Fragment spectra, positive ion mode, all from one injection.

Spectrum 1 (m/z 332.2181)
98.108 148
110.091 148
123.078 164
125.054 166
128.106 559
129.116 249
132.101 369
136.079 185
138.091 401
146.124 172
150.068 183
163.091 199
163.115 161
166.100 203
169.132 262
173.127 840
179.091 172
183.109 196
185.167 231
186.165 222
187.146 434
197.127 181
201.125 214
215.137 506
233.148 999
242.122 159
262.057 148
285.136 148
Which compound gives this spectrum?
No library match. Tentative formulas, best first: C15H30N3O5+, score 0.19. Eluted at 178 s.

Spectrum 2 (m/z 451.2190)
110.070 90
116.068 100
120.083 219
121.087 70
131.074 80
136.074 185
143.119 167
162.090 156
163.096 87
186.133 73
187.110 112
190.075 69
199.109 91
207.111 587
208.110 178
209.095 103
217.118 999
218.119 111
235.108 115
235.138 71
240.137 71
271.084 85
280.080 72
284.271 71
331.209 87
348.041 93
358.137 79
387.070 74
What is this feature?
Likely formula C21H30N4O7 ([M+H]+, ion C21H31N4O7+). Likely class: Polypeptides. A better scan would help confirm this. Eluted at 172 s.
Structure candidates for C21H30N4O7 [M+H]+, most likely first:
CC(O)C(NC(=O)C1CCCN1C(=O)C(Cc1ccccc1)NC(=O)C(N)CO)C(=O)O (in silico), p=0.17
something else, p=0.83
Annotated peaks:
110.070 C5H8N3+
120.083 C8H10N+
143.119 C7H15N2O+
199.109 C9H15N2O3+
209.095 C15H13O+
217.118 C9H17N2O4+
235.108 C12H15N2O3+
235.138 C8H19N4O4+
280.080 C13H14NO6+
358.137 C18H20N3O5+ (loss of C3H11NO2)

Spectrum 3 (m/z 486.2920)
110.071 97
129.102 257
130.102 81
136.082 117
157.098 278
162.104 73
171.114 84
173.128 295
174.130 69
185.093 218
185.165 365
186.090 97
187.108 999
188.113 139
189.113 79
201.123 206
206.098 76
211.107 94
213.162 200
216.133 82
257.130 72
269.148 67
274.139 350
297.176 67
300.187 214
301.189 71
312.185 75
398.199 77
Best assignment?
Likely formula C22H39N5O7 ([M+H]+, ion C22H40N5O7+). Likely class: Polypeptides. A better scan would help confirm this. Eluted at 156 s.
Structure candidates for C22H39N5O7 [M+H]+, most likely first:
CC(C)CC(NC(=O)C(N)C(C)C)C(=O)NC(CO)C(=O)N1CCCC1C(=O)NC(C)C(=O)O, p=0.30
CCC(C)C(NC(=O)C(N)C(C)C)C(=O)NC(CO)C(=O)N1CCCC1C(=O)NC(C)C(=O)O (in silico), p=0.05
something else, p=0.65
Annotated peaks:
110.071 C5H8N3+
157.098 C7H13N2O2+
162.104 C9H12N3+
171.114 C8H15N2O2+
173.128 C8H17N2O2+
185.093 C8H13N2O3+
185.165 C10H21N2O+
186.090 C12H12NO+
187.108 C8H15N2O3+
201.123 C9H17N2O3+
206.098 C15H12N+
216.133 C9H18N3O3+
274.139 C11H20N3O5+
297.176 C10H25N4O6+
300.187 C9H26N5O6+
312.185 C10H26N5O6+
398.199 C17H28N5O6+ (loss of C5H12O)

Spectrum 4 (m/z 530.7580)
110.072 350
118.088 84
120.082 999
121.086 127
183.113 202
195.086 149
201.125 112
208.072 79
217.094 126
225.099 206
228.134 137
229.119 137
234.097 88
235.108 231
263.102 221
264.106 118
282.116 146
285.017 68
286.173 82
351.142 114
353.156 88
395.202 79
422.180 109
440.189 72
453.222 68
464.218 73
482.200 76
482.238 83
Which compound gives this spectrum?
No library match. Formula: undetermined. By mass alone: 118.088 C5H12NO2+. Eluted at 222 s.

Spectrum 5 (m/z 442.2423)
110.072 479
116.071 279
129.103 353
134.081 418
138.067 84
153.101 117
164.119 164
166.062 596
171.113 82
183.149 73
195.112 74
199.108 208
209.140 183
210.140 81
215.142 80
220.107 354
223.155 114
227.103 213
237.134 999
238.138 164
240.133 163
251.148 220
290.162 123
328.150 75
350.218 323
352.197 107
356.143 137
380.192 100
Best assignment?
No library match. Formula: undetermined. By mass alone: 116.071 C5H10NO2+. Eluted at 194 s.

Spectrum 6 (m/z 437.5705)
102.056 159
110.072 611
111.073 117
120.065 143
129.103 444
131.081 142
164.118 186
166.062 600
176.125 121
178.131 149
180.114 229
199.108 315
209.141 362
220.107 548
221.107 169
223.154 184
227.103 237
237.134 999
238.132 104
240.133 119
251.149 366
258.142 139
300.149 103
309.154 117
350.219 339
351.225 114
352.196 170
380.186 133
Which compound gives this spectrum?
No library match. Formula: undetermined. By mass alone: 120.065 C4H10NO3+, 102.056 C4H8NO2+. Eluted at 174 s.

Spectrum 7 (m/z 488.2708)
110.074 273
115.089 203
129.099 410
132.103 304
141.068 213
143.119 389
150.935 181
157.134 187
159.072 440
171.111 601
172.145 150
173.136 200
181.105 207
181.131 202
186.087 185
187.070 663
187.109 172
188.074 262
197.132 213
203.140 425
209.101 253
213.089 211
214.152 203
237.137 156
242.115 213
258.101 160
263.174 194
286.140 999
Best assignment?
Likely formula C21H37N5O8 ([M+H]+, ion C21H38N5O8+). A better scan would help confirm this. Eluted at 171 s.
Annotated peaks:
132.103 C6H14NO2+
141.068 C6H9N2O2+
143.119 C7H15N2O+
157.134 C8H17N2O+
172.145 C8H18N3O+
181.131 C5H17N4O3+
186.087 C7H12N3O3+
187.109 C8H15N2O3+
197.132 C15H17+
203.140 C9H19N2O3+
286.140 C12H20N3O5+

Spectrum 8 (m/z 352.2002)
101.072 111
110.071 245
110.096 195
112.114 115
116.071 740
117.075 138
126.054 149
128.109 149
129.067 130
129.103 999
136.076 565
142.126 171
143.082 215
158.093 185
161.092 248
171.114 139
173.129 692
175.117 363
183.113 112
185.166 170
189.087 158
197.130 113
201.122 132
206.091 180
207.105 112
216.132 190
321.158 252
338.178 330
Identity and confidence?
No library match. Formula: undetermined. Precursor loses CH5N to 321.158. By mass alone: 116.071 C5H10NO2+, 112.114 C7H14N+, 101.072 C4H9N2O+. Eluted at 161 s.

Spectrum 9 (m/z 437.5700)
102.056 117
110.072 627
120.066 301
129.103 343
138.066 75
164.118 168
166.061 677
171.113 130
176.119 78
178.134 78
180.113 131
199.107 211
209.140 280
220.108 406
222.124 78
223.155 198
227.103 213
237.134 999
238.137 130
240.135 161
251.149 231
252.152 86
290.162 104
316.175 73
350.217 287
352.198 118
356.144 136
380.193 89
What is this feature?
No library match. Formula: undetermined. By mass alone: 102.056 C4H8NO2+. Eluted at 179 s.

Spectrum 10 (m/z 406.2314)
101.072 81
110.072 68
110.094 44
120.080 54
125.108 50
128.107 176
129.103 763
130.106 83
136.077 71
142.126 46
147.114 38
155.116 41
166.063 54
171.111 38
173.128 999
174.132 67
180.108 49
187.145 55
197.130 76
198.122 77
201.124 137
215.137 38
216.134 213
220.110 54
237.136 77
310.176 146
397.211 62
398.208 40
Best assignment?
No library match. Formula: undetermined. By mass alone: 125.108 C7H13N2+, 101.072 C4H9N2O+. Eluted at 186 s.

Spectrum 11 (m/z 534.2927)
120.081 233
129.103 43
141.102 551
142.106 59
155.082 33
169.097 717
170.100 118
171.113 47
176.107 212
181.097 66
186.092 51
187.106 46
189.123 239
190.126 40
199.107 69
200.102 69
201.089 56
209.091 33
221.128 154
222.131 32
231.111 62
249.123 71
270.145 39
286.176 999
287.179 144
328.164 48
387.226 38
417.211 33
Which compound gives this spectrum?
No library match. Tentative formulas, best first: C31H40N3O5+, score 0.11. Eluted at 214 s.

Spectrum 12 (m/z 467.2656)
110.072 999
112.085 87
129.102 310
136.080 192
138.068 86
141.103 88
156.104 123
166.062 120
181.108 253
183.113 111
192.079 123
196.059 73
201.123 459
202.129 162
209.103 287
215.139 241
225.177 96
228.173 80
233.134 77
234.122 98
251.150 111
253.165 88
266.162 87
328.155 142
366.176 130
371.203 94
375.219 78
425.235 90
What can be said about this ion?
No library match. Tentative formulas, best first: C26H35N4O4+, score 0.11. By mass alone: 156.104 C8H14NO2+. Eluted at 190 s.

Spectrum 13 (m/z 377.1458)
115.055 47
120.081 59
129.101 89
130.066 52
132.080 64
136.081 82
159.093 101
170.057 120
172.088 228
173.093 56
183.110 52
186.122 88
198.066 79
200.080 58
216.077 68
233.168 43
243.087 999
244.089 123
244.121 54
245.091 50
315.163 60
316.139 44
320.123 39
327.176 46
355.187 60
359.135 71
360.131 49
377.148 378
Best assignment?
Likely Riboflavin, Cc1cc2nc3c(=O)[nH]c(=O)nc-3n(CC(O)C(O)C(O)CO)c2cc1C (C17H20N4O6, [M+H]+). Likely class: Pteridines and derivatives. Eluted at 195 s.
Structure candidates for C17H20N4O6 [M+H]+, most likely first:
Riboflavin, Cc1cc2nc3c(=O)[nH]c(=O)nc-3n(CC(O)C(O)C(O)CO)c2cc1C, p=0.76
Cc1cc2nc(-c3nnco3)c(=O)n(CC(O)C(O)C(O)CO)c2cc1C, p=0.07
Cc1cc2nc3[nH]c(=O)n(CC(O)C(O)C(O)CO)c(=O)c3nc2cc1C, p=0.05
Cc1cccc2c1nc1c(=O)n(C)c(=O)nc-1n2CC(O)C(O)C(O)CO, p=0.04
something else, p=0.08
Annotated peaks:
115.055 C9H7+
120.081 C8H10N+
130.066 C9H8N+
132.080 C9H10N+
159.093 C10H11N2+
170.057 C6H8N3O3+
186.122 C8H16N3O2+
198.066 C11H8N3O+
216.077 C11H10N3O2+
359.135 C17H19N4O5+ (loss of H2O)
377.148 C17H21N4O6+ (precursor)

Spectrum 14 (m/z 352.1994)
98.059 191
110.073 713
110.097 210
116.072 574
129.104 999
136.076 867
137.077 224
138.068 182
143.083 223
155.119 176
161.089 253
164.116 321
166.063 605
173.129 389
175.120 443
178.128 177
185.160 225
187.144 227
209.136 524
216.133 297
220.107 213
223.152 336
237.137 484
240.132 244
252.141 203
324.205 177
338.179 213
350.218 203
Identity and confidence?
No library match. Formula: undetermined. Precursor loses CO to 324.205. By mass alone: 116.072 C5H10NO2+. Eluted at 157 s.

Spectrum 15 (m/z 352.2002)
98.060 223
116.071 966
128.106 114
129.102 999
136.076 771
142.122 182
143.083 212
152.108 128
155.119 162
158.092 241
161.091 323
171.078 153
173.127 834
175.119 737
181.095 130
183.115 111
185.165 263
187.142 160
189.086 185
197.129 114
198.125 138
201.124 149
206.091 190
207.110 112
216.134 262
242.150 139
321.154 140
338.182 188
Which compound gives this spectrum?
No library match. Formula: undetermined. By mass alone: 116.071 C5H10NO2+. Eluted at 163 s.

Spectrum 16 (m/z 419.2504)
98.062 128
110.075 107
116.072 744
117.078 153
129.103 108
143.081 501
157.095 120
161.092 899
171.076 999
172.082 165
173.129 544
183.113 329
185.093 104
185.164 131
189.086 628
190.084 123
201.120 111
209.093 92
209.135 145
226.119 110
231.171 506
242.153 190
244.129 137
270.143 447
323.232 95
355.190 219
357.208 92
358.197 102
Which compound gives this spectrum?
Tentatively CC(C)CC(NC(=O)C(NC(=O)C(NC(=O)C(N)CO)C(C)O)C(C)C)C(=O)O or a related isomer (C18H34N4O7, [M+H]+). Eluted at 158 s.
Structure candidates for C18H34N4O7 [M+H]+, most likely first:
CC(C)CC(NC(=O)C(NC(=O)C(NC(=O)C(N)CO)C(C)O)C(C)C)C(=O)O, p=0.21
CCC(C)C(NC(=O)C(NC(=O)C(NC(=O)C(N)CO)C(C)O)C(C)C)C(=O)O (in silico), p=0.04
something else, p=0.75
Annotated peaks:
98.062 C5H8NO+
116.072 C5H10NO2+
143.081 C6H11N2O2+
161.092 C6H13N2O3+
171.076 C7H11N2O3+
173.129 C8H17N2O2+
183.113 C9H15N2O2+
185.093 C8H13N2O3+
185.164 C10H21N2O+
189.086 C7H13N2O4+
209.093 C10H13N2O3+
209.135 C16H17+
226.119 C10H16N3O3+
231.171 C11H23N2O3+
244.129 C10H18N3O4+
323.232 C13H31N4O5+ (loss of C5H4O2)
355.190 C17H27N2O6+ (loss of CH8N2O)
358.197 C16H28N3O6+ (loss of C2H7NO)

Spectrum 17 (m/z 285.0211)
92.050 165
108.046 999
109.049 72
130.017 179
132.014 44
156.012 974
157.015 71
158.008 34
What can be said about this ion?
Likely Sulfachloropyridazine, Nc1ccc(S(=O)(=O)Nc2ccc(Cl)nn2)cc1 (C10H9ClN4O2S, [M+H]+). Likely class: Benzene and substituted derivatives. Eluted at 215 s.
Structure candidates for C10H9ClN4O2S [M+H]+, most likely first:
Sulfachloropyridazine, Nc1ccc(S(=O)(=O)Nc2ccc(Cl)nn2)cc1, p=0.84
Sulfaclozine, Nc1ccc(S(=O)(=O)Nc2cncc(Cl)n2)cc1, p=0.06
something else, p=0.10
Annotated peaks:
92.050 C6H6N+ (*c1ccc(N)cc1)
108.046 C6H6NO+
130.017 C4H5ClN3+ (*Nc1ccc(Cl)nn1)
156.012 C6H6NO2S+ (*S(=O)(=O)c1ccc(N)cc1)

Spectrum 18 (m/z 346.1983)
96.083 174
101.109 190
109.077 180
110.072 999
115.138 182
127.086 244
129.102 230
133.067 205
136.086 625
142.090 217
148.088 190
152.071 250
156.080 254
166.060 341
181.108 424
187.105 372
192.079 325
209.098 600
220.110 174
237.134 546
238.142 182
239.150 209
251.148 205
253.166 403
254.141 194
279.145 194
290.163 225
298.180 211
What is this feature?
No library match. Formula: undetermined. By mass alone: 109.077 C6H9N2+, 96.083 C6H10N+. Eluted at 161 s.

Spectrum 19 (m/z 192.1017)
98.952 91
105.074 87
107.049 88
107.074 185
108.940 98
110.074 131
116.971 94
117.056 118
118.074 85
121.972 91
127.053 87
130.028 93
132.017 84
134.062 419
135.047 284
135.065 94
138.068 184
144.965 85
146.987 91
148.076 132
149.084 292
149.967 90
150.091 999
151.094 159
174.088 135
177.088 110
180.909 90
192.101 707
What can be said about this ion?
Ion formula probably C11H14NO2+. Eluted at 153 s.
Annotated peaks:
107.049 C7H7O+ (loss of C4H7NO)
127.053 C10H7+ (loss of CH7NO2)
134.062 C8H8NO+ (loss of C3H6O)
148.076 C9H10NO+ (loss of C2H4O)
150.091 C9H12NO+ (loss of C2H2O)
192.101 C11H14NO2+ (precursor)

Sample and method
Species: Homo sapiens
Instrument: maXis
Study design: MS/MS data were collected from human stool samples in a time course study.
Method: maXis instrument, MS/MS
Material: stool
Dataset: Human Stool Study from Human Stool
